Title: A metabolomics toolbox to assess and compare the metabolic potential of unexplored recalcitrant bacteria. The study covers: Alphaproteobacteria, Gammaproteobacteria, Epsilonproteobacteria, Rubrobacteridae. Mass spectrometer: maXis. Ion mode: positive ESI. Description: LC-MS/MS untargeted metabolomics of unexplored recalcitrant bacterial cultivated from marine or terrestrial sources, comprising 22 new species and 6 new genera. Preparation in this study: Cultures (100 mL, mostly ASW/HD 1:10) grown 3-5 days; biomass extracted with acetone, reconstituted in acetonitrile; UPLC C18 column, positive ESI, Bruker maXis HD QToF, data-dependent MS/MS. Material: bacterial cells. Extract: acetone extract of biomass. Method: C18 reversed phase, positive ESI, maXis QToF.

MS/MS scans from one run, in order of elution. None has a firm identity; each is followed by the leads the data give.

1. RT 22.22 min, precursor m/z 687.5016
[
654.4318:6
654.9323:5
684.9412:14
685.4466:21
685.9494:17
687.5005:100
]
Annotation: Reads as inorganic or metal-containing ion. Estimated probability 0.80.

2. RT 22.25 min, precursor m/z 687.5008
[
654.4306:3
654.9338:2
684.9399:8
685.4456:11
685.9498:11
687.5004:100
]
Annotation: Reads as inorganic or metal-containing ion. Estimated probability 0.80.

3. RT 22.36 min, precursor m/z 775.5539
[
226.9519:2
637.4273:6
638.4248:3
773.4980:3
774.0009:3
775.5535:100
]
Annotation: Ion formula probably C40H80NaO12+. Another ion of the same compound would help confirm this.

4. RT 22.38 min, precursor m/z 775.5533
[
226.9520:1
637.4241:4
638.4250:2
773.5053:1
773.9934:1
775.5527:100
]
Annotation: Ion formula probably C40H80NaO12+. Another ion of the same compound would help confirm this.

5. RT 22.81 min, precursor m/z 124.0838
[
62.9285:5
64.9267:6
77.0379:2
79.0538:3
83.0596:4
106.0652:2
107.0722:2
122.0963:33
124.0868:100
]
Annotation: Not annotated.

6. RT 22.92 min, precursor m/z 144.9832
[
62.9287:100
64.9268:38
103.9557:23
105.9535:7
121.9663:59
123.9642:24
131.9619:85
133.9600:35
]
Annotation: Reads as inorganic or metal-containing ion. Estimated probability 0.80.

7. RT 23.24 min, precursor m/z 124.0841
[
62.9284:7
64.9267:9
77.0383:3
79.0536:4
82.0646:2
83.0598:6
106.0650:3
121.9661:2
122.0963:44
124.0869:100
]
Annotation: Unknown.

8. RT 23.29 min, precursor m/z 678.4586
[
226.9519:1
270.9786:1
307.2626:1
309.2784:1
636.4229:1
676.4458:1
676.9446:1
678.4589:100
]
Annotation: Ion formula probably C39H60N5O5+. A better scan would help confirm this.

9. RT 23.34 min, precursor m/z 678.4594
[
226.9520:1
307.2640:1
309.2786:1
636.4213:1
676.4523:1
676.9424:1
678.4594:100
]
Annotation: Ion formula probably C39H60N5O5+. A better scan would help confirm this.

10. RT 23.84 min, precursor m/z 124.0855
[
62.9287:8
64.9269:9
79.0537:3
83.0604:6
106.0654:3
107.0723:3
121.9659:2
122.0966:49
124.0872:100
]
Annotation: Low-mass fragments fit 83.0604 C4H7N2+.

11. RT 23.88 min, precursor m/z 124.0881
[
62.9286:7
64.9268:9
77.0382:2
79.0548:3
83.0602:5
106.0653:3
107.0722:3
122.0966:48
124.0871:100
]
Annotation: Ion formula probably C6H10N3+.

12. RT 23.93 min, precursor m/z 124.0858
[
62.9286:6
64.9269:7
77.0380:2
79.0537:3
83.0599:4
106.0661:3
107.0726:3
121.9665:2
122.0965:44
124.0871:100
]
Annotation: Not annotated.

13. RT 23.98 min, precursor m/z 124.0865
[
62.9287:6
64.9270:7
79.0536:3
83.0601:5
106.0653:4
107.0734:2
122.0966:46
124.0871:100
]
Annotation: Ion formula probably C6H10N3+.

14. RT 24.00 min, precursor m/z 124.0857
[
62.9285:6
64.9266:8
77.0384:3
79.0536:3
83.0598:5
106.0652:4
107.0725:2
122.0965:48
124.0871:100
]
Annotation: Low-mass fragments fit 77.0384 C6H5+.

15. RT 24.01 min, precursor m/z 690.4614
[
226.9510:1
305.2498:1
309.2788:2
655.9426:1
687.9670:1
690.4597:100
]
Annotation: Formula candidates: C36H68NO9S+, score 0.12.

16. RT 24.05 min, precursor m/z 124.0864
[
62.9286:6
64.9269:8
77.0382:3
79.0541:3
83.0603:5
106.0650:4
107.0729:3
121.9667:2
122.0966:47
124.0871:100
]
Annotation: Low-mass fragments fit 83.0603 C4H7N2+, 79.0541 C6H7+.

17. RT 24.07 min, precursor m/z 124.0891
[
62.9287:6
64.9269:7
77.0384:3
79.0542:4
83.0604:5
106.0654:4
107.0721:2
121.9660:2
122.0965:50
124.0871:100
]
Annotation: Low-mass fragments fit 79.0542 C6H7+.

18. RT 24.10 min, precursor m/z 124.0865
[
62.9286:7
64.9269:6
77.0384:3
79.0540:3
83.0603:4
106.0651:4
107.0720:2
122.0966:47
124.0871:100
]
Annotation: Ion formula probably C6H10N3+. The call may need more than this one scan.

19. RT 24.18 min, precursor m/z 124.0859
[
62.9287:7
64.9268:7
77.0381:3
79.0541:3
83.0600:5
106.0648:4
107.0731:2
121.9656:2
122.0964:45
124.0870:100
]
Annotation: Low-mass fragments fit 79.0541 C6H7+.

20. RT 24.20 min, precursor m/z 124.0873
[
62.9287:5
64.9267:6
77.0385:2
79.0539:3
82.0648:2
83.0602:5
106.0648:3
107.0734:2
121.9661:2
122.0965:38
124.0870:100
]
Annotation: Ion formula probably C6H10N3+. The call may need more than this one scan.

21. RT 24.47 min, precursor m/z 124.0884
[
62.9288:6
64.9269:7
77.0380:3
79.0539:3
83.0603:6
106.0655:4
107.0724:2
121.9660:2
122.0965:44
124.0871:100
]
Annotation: Low-mass fragments fit 83.0603 C4H7N2+.

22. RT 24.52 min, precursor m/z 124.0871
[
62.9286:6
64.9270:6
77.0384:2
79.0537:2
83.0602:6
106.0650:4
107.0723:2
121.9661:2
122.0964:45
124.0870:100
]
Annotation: Ion formula probably C6H10N3+.
